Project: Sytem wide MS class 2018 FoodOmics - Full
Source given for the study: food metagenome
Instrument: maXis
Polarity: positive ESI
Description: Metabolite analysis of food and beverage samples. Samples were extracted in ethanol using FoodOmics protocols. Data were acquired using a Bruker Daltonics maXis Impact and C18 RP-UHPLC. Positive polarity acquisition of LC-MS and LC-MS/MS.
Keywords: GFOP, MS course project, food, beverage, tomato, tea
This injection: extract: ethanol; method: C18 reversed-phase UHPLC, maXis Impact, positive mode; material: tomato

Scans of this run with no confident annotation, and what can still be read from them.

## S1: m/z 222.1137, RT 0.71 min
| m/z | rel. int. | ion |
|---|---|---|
| 91.0559 | 141 | C7H7+ |
| 103.0549 | 183 | C8H7+ |
| 117.0598 | 156 |  |
| 118.0663 | 248 | C8H8N+ |
| 119.0736 | 999 | C8H9N+• |
| 120.0753 | 69 |  |
| 129.0704 | 78 | C10H9+ (loss of C2H7NO3) |
| 130.0652 | 156 | C9H8N+ (loss of C3H8O3) |
| 132.0821 | 62 | C9H10N+ (loss of C3H6O3) |
| 143.0728 | 249 | C10H9N+• |
| 158.0955 | 654 |  |
| 159.1027 | 67 |  |
| 176.1074 | 635 | C11H14NO+ (loss of CH2O2) |
| 186.0562 | 226 |  |
[M+H]+ of C12H15NO3; best candidate, uncertain: 2-(2-oxopropylamino)-3-phenylpropanoic acid, CC(=O)CNC(Cc1ccccc1)C(=O)O. Likely class: Carboxylic acids and derivatives. (p = 0.62).
Candidates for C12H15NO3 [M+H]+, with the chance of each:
0.62 2-(2-oxopropylamino)-3-phenylpropanoic acid, CC(=O)CNC(Cc1ccccc1)C(=O)O
0.38 not listed

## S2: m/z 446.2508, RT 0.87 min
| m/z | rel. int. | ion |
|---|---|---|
| 124.0904 | 66 |  |
| 125.0735 | 84 |  |
| 136.0610 | 73 | C4H10NO4+ |
| 142.0967 | 303 |  |
| 176.1071 | 55 | C11H14NO+ |
| 193.1348 | 85 | C11H17N2O+ |
| 230.1370 | 58 |  |
| 248.1735 | 175 |  |
| 262.0914 | 64 | C10H16NO7+ |
| 266.1872 | 842 | C14H24N3O2+ |
| 267.1929 | 243 |  |
| 280.1017 | 69 |  |
| 284.1971 | 999 | C14H26N3O3+ |
| 285.2007 | 180 |  |
C20H36N3O8+; most likely C20H35N3O8 as [M+H]+. No structure assigned. (p = 0.80)

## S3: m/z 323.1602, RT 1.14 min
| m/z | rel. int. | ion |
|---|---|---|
| 117.0719 | 57 |  |
| 120.0839 | 136 |  |
| 144.0814 | 999 | C10H10N+ |
| 145.0884 | 57 |  |
| 156.0861 | 52 |  |
| 217.0963 | 148 |  |
| 276.1238 | 47 | C15H18NO4+ (loss of CH5NO) |
| 321.1440 | 71 |  |
| 323.1581 | 43 | C16H23N2O5+ (precursor) |
Tentative composition C16H23N2O5+. (p = 0.57)

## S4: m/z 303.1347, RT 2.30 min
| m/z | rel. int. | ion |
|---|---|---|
| 182.0850 | 25 |  |
| 195.0926 | 999 | C13H11N2+ |
| 196.0953 | 119 |  |
| 206.0856 | 45 |  |
| 207.0919 | 94 | C14H11N2+ (loss of C2H8O4) |
| 208.0966 | 26 |  |
| 224.0941 | 29 |  |
| 225.1047 | 41 | C14H13N2O+ (loss of C2H6O3) |
| 267.1141 | 33 |  |
| 285.1231 | 253 | C16H17N2O3+ (loss of H2O) |
| 286.1280 | 44 |  |
| 303.1342 | 40 | C16H19N2O4+ (precursor) |
[M+H]+ of C16H18N2O4; best candidate, uncertain: Aspergillspin B, OCC(O)C(O)CC(O)c1nccc2c1[nH]c1ccccc12. Likely class: Harmala alkaloids. (p = 0.63).
Candidates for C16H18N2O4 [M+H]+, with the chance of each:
0.63 Aspergillspin B, OCC(O)C(O)CC(O)c1nccc2c1[nH]c1ccccc12
0.37 not listed

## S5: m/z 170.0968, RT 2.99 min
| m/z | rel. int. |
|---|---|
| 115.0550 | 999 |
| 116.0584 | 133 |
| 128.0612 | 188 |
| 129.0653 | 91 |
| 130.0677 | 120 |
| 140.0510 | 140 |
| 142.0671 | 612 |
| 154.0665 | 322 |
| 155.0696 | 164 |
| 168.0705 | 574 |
Composition C12H12N+; not identified further. This scan alone may not settle the call.

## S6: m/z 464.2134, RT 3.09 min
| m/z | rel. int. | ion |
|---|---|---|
| 85.0297 | 736 | C4H5O2+ |
| 97.0297 | 292 | C5H5O2+ |
| 99.0434 | 71 | C5H7O2+ |
| 105.0707 | 251 | C8H9+ |
| 109.0289 | 165 | C6H5O2+ |
| 115.0394 | 96 | C5H7O3+ |
| 127.0394 | 542 | C6H7O3+ |
| 145.0506 | 999 | C6H9O4+ |
| 146.0534 | 68 |  |
| 163.0627 | 196 | C9H9NO2+• |
| 237.0292 | 64 |  |
| 243.0708 | 240 | C7H15O9+ |
| 261.0273 | 95 | C9H9O9+ |
| 279.0400 | 182 |  |
Tentatively OCC1OC(OCC2OC(OCCc3ccccc3)C(O)C(O)C2O)C(O)C(O)C1O or a related isomer (C20H30O11, [M+NH4]+). Likely class: Organooxygen compounds. (p = 0.52).
Candidates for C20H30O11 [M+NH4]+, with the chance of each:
0.26 OCC1OC(OCC2OC(OCCc3ccccc3)C(O)C(O)C2O)C(O)C(O)C1O
0.05 Phenethyl sophoroside, OCC1OC(OC2C(OCCc3ccccc3)OC(CO)C(O)C2O)C(O)C(O)C1O
0.03 CC(OC1OC(COC2OC(CO)C(O)C(O)C2O)C(O)C(O)C1O)c1ccccc1
0.66 not listed

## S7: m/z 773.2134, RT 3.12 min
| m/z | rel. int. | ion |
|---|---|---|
| 85.0305 | 25 |  |
| 303.0509 | 999 | C15H11O7+ |
| 304.0546 | 161 |  |
| 305.0552 | 26 |  |
| 465.1028 | 303 | C21H21O12+ |
| 466.1061 | 102 |  |
| 467.1083 | 47 |  |
Tentatively CC1OC(OCC2OC(Oc3cc(O)c4c(=O)c(OC5OC(CO)C(O)C(O)C5O)c(-c5ccc(O)c(O)c5)oc4c3)C(O)C(O)C2O)C(O)C(O)C1O or a related isomer (C33H40O21, [M+H]+). Likely class: Flavonoids. (p = 0.53)

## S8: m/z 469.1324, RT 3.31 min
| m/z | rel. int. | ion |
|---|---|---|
| 173.0428 | 14 | C5H10NaO5+ |
| 175.0353 | 21 |  |
| 177.0559 | 12 | C10H9O3+ |
| 185.0415 | 14 | C6H10NaO5+ |
| 211.1313 | 17 | C10H20NaO3+ |
| 229.0712 | 12 | C10H13O6+ |
| 264.1253 | 11 |  |
| 292.1076 | 12 |  |
| 310.1280 | 15 |  |
| 317.0852 | 227 | C11H18NaO9+ |
| 318.0893 | 45 |  |
| 337.0891 | 47 | C14H18NaO8+ |
| 437.1079 | 15 | C18H22NaO11+ (loss of CH4O) |
| 469.1326 | 999 | C19H26NaO12+ (precursor) |
[M+Na]+ of C19H26O12; probably Gaultherin, COC(=O)c1ccccc1OC1OC(COC2OCC(O)C(O)C2O)C(O)C(O)C1O or a near isomer. Likely class: Organooxygen compounds. (p = 0.87).
Candidates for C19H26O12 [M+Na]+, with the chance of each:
0.39 Gaultherin, COC(=O)c1ccccc1OC1OC(COC2OCC(O)C(O)C2O)C(O)C(O)C1O
0.61 not listed

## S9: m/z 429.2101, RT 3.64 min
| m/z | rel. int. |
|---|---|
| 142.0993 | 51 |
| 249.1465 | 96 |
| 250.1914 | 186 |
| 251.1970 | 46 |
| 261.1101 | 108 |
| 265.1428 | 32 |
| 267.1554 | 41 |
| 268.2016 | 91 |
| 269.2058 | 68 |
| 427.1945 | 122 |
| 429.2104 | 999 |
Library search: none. No formula scored well. Precursor loses C6H10O5 to 267.1554, C6H12O6 to 249.1465.

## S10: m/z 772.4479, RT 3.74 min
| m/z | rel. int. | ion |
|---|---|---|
| 591.3766 | 30 |  |
| 592.3841 | 168 |  |
| 593.3895 | 58 |  |
| 754.4374 | 999 | C39H64NO13+ (loss of H2O) |
| 755.4416 | 489 |  |
| 756.4448 | 120 |  |
| 757.4464 | 20 |  |
| 772.4474 | 59 | C39H66NO14+ (precursor) |
C39H66NO14+; most likely C39H65NO14 as [M+H]+. No structure assigned. (p = 0.77)

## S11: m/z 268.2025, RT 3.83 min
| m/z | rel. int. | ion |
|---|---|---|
| 81.0463 | 617 | C4H5N2+ |
| 95.0611 | 479 | C5H7N2+ |
| 107.0613 | 427 | C6H7N2+ |
| 124.0876 | 998 | C6H10N3+ |
| 125.0713 | 895 | C6H9N2O+ |
| 126.0760 | 76 |  |
| 142.0978 | 553 | C6H12N3O+ |
| 182.0835 | 74 |  |
| 207.0927 | 154 |  |
| 225.1046 | 105 |  |
| 243.1120 | 224 |  |
| 249.1460 | 138 |  |
| 250.1921 | 999 | C14H24N3O+ (loss of H2O) |
| 251.1949 | 92 |  |
[M+H]+ of C14H25N3O2; best candidate, uncertain: CCCCCCCC(=O)NC(CO)Cc1cnc[nH]1. Likely class: Fatty Acyls. (p = 0.64).
Candidates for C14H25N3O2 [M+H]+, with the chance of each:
0.64 CCCCCCCC(=O)NC(CO)Cc1cnc[nH]1
0.36 not listed

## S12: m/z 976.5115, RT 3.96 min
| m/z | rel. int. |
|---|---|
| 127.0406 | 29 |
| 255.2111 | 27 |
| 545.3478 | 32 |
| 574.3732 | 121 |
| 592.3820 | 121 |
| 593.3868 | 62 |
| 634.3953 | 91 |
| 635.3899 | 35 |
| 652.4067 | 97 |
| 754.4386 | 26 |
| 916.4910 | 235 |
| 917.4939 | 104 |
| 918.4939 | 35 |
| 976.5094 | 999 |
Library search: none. No formula scored well. Precursor loses C2H4O2 to 916.4910, C12H20O10 to 652.4067.

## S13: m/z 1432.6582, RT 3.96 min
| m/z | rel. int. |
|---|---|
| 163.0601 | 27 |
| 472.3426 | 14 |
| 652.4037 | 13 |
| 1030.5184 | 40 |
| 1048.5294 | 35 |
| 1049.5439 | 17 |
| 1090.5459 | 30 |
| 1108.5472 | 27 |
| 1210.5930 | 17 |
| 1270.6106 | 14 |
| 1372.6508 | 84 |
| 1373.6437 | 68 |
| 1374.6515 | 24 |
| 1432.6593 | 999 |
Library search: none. No formula scored well. Precursor loses C6H10O5 to 1270.6106, C12H20O10 to 1108.5472.

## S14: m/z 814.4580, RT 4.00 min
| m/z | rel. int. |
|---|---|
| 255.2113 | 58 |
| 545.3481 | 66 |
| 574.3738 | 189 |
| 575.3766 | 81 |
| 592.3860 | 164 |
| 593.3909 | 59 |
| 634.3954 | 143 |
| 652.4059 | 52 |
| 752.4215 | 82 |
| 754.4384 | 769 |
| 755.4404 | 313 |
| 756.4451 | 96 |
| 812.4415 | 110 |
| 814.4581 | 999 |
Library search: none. No formula scored well. Precursor loses C2H4O2 to 754.4384, C6H12O6 to 634.3954.

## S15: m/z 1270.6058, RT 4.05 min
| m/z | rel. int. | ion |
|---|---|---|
| 472.3420 | 16 |  |
| 652.4044 | 24 |  |
| 814.4593 | 23 | C41H68NO15+ |
| 1030.5250 | 47 |  |
| 1031.5270 | 23 |  |
| 1048.5359 | 36 |  |
| 1090.5460 | 46 | C52H84NO23+ |
| 1091.5504 | 23 |  |
| 1108.5586 | 18 | C52H86NO24+ |
| 1210.5862 | 267 | C56H92NO27+ (loss of C2H4O2) |
| 1211.5868 | 139 |  |
| 1212.5973 | 59 | C56H94NO27+ (loss of C2H2O2) |
| 1213.5947 | 21 | C56H93O28+ (loss of C2H3NO) |
| 1270.6055 | 999 | C58H96NO29+ (precursor) |
C58H96NO29+; most likely C58H95NO29 as [M+H]+. No structure assigned. Likely class: Steroids and steroid derivatives. (p = 0.89).
Candidates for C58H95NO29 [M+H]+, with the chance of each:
0.47 Esculeoside A, CC(=O)OC1CC(COC2OC(CO)C(O)C(O)C2O)CNC12OC1CC3C4CCC5CC(OC6OC(CO)C(OC7OC(CO)C(O)C(OC8OCC(O)C(O)C8O)C7OC7OC(CO)C(O)C(O)C7O)C(O)C6O)CCC5(C)C4CCC3(C)C1C2C
0.09 CC(=O)OC1C(OC2OC(CO)C(O)C(O)C2O)C(C)CNC12OC1CC3C4CCC5CC(OC6OC(CO)C(OC7OC(CO)C(O)C(OC8OCC(O)C(O)C8O)C7OC7OC(CO)C(O)C(O)C7O)C(O)C6O)CCC5(C)C4CCC3(C)C1C2C
0.09 CC(=O)OC1CC(COC2OC(CO)C(O)C(O)C2O)CNC12OC1CC3C4CCC5CC(OC6OC(CO)C(OC7OC(CO)C(OC8OCC(O)C(O)C8O)C(O)C7OC7OC(CO)C(O)C(O)C7O)C(O)C6O)CCC5(C)C4CCC3(C)C1C2C
0.06 CC(=O)OC1CC(COC2OC(CO)C(O)C(O)C2O)CNC12OC1CC3C4CCC5CC(OC6OC(CO)C(OC7OC(CO)C(O)C(O)C7OC7OC(CO)C(O)C(OC8OCC(O)C(O)C8O)C7O)C(O)C6O)CCC5(C)C4CCC3(C)C1C2C
0.29 not listed
